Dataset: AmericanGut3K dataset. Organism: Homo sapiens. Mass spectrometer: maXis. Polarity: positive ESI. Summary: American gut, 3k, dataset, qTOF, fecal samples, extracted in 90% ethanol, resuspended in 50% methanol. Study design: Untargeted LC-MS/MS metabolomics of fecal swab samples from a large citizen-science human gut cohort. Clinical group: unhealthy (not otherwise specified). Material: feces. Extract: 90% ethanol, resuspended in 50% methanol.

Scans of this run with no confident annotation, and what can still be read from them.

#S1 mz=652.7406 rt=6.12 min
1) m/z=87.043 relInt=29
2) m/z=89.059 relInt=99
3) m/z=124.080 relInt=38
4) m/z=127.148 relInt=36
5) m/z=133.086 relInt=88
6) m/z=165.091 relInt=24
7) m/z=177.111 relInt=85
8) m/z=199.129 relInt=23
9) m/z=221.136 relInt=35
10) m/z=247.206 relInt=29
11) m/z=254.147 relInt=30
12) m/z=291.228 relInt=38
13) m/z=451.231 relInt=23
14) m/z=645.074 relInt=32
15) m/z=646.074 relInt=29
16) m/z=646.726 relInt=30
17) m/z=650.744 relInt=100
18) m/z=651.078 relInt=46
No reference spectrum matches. Formula: undetermined. Fragments with one fitting formula: 165.091 C10H13O2+, 133.086 C6H13O3+, 127.148 C9H19+, 89.059 C4H9O2+, 87.043 C4H7O2+. Commonly read as 133.086 (polyethylene glycol unit), 89.059 (polyethylene glycol unit), though other structures fit.

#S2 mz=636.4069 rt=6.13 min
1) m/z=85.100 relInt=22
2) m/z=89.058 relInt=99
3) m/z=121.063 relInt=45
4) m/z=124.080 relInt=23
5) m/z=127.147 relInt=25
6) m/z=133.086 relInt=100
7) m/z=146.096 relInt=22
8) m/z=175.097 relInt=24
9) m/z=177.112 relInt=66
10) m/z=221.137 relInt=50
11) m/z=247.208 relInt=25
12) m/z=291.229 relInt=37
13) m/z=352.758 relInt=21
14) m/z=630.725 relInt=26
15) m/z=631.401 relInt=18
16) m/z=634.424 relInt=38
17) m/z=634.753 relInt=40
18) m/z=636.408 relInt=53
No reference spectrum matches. Formula: undetermined. Fragments with one fitting formula: 146.096 C10H12N+, 133.086 C6H13O3+, 127.147 C9H19+, 89.058 C4H9O2+, 85.100 C6H13+. Commonly read as 133.086 (polyethylene glycol unit), 89.058 (polyethylene glycol unit), though other structures fit.

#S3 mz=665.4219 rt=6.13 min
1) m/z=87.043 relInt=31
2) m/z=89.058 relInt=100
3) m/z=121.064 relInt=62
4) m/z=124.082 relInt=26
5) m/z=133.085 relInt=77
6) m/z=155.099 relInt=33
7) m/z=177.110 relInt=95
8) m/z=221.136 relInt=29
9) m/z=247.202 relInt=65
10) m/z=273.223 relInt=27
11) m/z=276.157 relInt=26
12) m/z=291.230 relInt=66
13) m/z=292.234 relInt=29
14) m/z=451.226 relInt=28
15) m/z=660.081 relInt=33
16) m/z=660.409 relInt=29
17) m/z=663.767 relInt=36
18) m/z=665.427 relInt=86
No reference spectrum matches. Formula: undetermined.

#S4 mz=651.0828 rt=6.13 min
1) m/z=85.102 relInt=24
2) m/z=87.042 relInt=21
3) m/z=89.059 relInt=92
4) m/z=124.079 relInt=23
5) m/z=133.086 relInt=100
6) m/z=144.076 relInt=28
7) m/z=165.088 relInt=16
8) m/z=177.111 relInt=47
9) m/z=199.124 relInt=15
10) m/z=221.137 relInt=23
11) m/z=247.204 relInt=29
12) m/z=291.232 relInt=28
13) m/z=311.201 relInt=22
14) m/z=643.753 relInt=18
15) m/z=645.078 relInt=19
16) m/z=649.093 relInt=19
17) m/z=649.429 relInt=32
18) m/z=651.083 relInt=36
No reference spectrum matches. Formula: undetermined. Fragments with one fitting formula: 89.059 C4H9O2+, 85.102 C6H13+. Commonly read as 89.059 (polyethylene glycol unit), though other structures fit.

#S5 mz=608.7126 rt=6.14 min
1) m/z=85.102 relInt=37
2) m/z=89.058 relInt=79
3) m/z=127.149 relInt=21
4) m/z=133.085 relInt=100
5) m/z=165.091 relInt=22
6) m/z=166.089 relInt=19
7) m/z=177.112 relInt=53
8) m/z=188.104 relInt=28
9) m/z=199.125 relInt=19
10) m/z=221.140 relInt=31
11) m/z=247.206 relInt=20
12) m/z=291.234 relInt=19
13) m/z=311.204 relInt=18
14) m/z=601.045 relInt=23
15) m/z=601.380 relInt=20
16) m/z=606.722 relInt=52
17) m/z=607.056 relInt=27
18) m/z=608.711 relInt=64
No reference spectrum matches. Formula: undetermined. Fragments with one fitting formula: 165.091 C10H13O2+, 89.058 C4H9O2+. Commonly read as 89.058 (polyethylene glycol unit), though other structures fit.

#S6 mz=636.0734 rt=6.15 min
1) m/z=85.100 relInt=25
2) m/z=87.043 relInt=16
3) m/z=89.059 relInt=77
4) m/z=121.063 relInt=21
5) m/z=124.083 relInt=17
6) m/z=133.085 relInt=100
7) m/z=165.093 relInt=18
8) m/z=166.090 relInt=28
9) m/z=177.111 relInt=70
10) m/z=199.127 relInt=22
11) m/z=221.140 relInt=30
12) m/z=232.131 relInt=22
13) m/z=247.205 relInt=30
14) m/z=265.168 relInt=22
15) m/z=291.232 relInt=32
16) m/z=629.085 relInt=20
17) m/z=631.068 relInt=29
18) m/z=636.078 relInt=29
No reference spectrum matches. Formula: undetermined. Fragments with one fitting formula: 89.059 C4H9O2+, 87.043 C4H7O2+, 85.100 C6H13+. Commonly read as 89.059 (polyethylene glycol unit), though other structures fit.

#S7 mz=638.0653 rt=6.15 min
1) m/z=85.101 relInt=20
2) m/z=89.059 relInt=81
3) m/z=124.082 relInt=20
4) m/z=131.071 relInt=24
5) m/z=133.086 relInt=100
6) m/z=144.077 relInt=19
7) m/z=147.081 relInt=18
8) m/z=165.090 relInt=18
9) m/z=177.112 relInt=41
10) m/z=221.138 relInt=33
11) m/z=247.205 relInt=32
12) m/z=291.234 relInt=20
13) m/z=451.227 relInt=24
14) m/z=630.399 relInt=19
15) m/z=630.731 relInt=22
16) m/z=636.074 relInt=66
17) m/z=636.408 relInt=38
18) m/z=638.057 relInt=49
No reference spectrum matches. Formula: undetermined. Fragments with one fitting formula: 133.086 C6H13O3+, 89.059 C4H9O2+, 85.101 C6H13+. Commonly read as 133.086 (polyethylene glycol unit), 89.059 (polyethylene glycol unit), though other structures fit.

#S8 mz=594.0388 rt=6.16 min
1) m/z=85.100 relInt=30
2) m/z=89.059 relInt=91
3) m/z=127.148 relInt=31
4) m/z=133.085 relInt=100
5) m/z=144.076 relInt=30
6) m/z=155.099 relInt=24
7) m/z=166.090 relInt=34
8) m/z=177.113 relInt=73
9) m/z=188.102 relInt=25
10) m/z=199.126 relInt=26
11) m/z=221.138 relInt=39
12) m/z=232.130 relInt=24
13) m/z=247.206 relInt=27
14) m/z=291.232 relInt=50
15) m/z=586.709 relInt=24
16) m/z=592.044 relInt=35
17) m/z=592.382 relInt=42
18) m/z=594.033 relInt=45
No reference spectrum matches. Formula: undetermined. Fragments with one fitting formula: 144.076 C5H10N3O2+, 127.148 C9H19+, 89.059 C4H9O2+, 85.100 C6H13+. Commonly read as 89.059 (polyethylene glycol unit), though other structures fit.

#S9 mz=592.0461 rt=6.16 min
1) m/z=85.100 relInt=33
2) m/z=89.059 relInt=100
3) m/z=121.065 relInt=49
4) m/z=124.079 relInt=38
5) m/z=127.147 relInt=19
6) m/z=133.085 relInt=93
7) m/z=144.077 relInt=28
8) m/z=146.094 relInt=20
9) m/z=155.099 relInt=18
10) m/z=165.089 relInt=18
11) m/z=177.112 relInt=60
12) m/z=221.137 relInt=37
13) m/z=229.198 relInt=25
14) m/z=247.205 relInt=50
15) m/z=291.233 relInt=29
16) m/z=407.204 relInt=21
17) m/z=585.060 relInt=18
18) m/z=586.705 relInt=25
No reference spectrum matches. Formula: undetermined. Fragments with one fitting formula: 127.147 C9H19+, 121.065 C8H9O+, 89.059 C4H9O2+, 85.100 C6H13+. Commonly read as 89.059 (polyethylene glycol unit), though other structures fit.

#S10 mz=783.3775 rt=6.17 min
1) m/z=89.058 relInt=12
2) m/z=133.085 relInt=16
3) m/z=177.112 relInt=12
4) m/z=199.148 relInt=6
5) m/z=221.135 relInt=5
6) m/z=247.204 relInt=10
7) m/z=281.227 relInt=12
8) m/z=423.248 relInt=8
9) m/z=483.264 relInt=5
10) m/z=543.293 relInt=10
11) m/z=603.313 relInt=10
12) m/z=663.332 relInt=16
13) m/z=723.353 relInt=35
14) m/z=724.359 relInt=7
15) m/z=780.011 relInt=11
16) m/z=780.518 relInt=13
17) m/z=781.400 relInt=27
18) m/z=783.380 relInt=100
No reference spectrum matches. Formula: undetermined. Neutral losses: C2H4O2 to 723.353, C6H12O6 to 603.313.

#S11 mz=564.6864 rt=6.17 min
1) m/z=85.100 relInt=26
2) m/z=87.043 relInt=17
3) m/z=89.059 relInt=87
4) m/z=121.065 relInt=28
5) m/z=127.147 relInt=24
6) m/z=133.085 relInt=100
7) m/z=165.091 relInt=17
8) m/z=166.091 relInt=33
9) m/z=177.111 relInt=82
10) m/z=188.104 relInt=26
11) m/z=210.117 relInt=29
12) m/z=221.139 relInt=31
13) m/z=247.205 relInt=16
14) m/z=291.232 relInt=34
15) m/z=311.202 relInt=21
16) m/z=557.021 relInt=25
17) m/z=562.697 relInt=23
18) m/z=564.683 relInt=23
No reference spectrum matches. Formula: undetermined. Fragments with one fitting formula: 127.147 C9H19+, 121.065 C8H9O+, 89.059 C4H9O2+, 87.043 C4H7O2+, 85.100 C6H13+. Commonly read as 89.059 (polyethylene glycol unit), though other structures fit.

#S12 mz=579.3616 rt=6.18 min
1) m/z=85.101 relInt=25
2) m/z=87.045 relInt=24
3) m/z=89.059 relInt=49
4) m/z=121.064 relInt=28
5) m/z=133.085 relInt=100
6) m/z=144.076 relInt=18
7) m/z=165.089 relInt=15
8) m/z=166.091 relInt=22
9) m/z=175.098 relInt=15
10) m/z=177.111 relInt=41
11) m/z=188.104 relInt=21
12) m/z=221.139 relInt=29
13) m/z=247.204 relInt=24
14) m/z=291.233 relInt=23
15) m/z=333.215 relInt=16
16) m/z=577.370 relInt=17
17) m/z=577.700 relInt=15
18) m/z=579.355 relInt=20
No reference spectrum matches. Formula: undetermined. Fragments with one fitting formula: 144.076 C5H10N3O2+, 89.059 C4H9O2+, 87.045 C4H7O2+, 85.101 C6H13+. Commonly read as 89.059 (polyethylene glycol unit), though other structures fit.

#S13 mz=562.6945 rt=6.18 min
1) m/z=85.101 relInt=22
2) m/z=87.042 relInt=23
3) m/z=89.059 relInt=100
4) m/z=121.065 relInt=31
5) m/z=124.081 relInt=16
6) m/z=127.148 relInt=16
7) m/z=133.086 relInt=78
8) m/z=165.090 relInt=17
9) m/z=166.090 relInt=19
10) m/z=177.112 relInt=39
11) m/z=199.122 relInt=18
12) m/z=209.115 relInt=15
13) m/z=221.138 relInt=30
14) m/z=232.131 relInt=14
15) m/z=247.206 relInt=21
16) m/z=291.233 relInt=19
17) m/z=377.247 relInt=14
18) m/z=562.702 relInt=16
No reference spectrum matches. Formula: undetermined. Fragments with one fitting formula: 133.086 C6H13O3+, 127.148 C9H19+, 121.065 C8H9O+, 89.059 C4H9O2+, 85.101 C6H13+. Commonly read as 133.086 (polyethylene glycol unit), 89.059 (polyethylene glycol unit), though other structures fit.

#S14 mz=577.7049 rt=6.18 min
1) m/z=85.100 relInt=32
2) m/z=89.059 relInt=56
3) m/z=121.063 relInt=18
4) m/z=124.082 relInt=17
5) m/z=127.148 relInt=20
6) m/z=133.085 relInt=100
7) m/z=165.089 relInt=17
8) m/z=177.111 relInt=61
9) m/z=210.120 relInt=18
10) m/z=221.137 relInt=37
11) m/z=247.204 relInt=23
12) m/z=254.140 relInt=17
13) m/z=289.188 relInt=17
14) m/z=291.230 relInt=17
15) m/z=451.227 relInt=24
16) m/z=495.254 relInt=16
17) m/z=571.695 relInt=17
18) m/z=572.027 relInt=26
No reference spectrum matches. Formula: undetermined. Fragments with one fitting formula: 127.148 C9H19+, 89.059 C4H9O2+, 85.100 C6H13+. Commonly read as 89.059 (polyethylene glycol unit), though other structures fit.

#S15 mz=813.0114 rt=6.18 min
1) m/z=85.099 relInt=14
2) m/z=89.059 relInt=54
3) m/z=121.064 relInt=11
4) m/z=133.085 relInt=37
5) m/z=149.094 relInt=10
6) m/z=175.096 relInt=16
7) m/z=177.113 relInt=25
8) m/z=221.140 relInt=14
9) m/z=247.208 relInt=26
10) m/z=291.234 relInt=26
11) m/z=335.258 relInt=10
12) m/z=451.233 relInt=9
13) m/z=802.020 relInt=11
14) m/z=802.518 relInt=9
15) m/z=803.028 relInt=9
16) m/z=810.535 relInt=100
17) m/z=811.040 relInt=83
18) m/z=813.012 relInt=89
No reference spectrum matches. Formula: undetermined. Fragments with one fitting formula: 89.059 C4H9O2+. Commonly read as 89.059 (polyethylene glycol unit), though other structures fit.

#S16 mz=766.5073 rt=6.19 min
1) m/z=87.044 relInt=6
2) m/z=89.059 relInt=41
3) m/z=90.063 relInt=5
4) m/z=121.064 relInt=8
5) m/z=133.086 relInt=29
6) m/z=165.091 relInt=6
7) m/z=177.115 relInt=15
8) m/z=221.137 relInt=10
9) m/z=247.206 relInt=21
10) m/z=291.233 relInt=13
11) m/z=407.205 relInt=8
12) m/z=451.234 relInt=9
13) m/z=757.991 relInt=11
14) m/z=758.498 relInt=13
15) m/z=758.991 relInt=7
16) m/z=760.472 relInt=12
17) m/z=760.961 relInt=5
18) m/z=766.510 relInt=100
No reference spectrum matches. Formula: undetermined. Fragments with one fitting formula: 133.086 C6H13O3+, 89.059 C4H9O2+, 87.044 C4H7O2+. Commonly read as 133.086 (polyethylene glycol unit), 89.059 (polyethylene glycol unit), though other structures fit.

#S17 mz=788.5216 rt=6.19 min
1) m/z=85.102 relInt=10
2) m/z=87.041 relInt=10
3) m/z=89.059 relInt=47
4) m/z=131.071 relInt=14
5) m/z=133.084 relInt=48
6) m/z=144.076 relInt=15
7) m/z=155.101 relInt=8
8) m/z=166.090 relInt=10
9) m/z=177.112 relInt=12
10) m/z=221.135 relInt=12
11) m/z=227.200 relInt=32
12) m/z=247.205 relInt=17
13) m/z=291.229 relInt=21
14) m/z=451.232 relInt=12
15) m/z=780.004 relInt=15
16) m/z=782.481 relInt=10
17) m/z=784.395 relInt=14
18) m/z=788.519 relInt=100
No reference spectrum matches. Formula: undetermined. Fragments with one fitting formula: 144.076 C5H10N3O2+, 131.071 C6H11O3+, 89.059 C4H9O2+. Commonly read as 89.059 (polyethylene glycol unit), though other structures fit.

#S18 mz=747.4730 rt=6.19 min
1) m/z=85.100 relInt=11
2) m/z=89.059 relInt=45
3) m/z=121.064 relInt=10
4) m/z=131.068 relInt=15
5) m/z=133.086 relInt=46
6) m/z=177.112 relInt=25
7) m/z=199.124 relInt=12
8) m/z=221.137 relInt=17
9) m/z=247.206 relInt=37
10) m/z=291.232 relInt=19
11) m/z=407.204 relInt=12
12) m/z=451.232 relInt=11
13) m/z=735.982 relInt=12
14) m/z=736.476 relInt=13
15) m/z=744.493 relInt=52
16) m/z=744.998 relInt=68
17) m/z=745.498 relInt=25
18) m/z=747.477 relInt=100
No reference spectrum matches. Formula: undetermined. Fragments with one fitting formula: 133.086 C6H13O3+, 89.059 C4H9O2+, 85.100 C6H13+. Commonly read as 133.086 (polyethylene glycol unit), 89.059 (polyethylene glycol unit), though other structures fit.

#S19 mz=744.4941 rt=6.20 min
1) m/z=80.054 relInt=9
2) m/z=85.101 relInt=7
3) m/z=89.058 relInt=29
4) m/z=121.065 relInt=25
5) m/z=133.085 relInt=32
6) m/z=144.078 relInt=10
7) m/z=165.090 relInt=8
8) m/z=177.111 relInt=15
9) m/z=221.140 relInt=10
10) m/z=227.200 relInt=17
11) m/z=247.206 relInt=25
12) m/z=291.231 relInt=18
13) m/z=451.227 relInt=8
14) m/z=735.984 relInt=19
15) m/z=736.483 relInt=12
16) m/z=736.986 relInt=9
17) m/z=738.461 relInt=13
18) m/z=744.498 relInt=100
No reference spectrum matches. Formula: undetermined. Fragments with one fitting formula: 85.101 C6H13+.

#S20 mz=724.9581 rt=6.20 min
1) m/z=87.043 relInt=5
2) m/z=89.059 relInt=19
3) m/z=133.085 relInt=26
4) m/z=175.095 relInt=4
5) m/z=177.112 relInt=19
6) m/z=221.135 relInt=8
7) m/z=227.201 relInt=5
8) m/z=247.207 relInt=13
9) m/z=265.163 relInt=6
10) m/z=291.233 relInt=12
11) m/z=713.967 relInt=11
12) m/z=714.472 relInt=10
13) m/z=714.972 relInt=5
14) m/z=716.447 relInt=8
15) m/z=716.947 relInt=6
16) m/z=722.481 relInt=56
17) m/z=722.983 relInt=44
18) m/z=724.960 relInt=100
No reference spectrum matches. Formula: undetermined. Fragments with one fitting formula: 89.059 C4H9O2+, 87.043 C4H7O2+. Commonly read as 89.059 (polyethylene glycol unit), though other structures fit.

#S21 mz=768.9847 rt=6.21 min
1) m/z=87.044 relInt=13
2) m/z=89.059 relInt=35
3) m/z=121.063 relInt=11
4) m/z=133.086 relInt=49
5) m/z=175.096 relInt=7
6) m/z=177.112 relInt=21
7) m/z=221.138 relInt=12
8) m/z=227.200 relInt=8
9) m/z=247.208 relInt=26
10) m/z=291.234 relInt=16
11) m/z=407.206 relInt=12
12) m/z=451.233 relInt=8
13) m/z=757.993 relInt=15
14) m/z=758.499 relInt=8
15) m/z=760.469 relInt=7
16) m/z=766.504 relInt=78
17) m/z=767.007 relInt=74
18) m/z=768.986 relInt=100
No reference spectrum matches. Formula: undetermined. Fragments with one fitting formula: 89.059 C4H9O2+, 87.044 C4H7O2+. Commonly read as 89.059 (polyethylene glycol unit), though other structures fit.

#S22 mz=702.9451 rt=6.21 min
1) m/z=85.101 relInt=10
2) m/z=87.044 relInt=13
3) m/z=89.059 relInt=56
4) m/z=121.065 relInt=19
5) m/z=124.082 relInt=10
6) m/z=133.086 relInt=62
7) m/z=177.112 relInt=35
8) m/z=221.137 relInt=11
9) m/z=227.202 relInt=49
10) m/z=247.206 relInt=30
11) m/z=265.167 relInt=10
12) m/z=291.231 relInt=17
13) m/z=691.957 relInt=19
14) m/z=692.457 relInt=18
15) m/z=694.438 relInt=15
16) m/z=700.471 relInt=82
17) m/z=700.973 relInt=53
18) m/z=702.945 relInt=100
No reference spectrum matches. Formula: undetermined. Fragments with one fitting formula: 133.086 C6H13O3+, 89.059 C4H9O2+, 87.044 C4H7O2+, 85.101 C6H13+. Commonly read as 133.086 (polyethylene glycol unit), 89.059 (polyethylene glycol unit), though other structures fit.

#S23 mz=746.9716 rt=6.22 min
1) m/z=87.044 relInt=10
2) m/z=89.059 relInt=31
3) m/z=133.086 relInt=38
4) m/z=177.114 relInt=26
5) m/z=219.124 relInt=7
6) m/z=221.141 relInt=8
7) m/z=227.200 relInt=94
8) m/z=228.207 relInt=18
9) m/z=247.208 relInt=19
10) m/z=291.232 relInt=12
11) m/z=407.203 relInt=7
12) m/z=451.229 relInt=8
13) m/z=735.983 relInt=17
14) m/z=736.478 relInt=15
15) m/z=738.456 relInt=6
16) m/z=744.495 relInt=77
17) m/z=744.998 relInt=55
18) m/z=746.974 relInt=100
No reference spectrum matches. Formula: undetermined. Fragments with one fitting formula: 133.086 C6H13O3+, 89.059 C4H9O2+, 87.044 C4H7O2+. Commonly read as 133.086 (polyethylene glycol unit), 89.059 (polyethylene glycol unit), though other structures fit.

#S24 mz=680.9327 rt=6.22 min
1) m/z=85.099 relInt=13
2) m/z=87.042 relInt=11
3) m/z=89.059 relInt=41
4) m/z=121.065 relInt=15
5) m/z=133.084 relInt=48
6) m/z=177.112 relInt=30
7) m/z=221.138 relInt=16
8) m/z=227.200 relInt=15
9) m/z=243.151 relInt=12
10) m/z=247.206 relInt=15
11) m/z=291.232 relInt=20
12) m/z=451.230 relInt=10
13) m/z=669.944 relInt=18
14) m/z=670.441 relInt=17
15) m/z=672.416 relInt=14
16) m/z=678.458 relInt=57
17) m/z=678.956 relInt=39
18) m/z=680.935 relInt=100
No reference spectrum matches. Formula: undetermined. Fragments with one fitting formula: 121.065 C8H9O+, 89.059 C4H9O2+. Commonly read as 89.059 (polyethylene glycol unit), though other structures fit.

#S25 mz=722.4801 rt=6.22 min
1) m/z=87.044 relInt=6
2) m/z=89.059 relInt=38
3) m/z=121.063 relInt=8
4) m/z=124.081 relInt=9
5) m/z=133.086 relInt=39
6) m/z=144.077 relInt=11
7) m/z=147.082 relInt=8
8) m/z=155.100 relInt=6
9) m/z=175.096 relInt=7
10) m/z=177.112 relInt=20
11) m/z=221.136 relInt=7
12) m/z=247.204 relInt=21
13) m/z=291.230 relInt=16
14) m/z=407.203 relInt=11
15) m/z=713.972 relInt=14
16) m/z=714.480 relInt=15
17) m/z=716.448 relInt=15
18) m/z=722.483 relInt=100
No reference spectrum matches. Formula: undetermined. Fragments with one fitting formula: 133.086 C6H13O3+, 89.059 C4H9O2+, 87.044 C4H7O2+. Commonly read as 133.086 (polyethylene glycol unit), 89.059 (polyethylene glycol unit), though other structures fit.
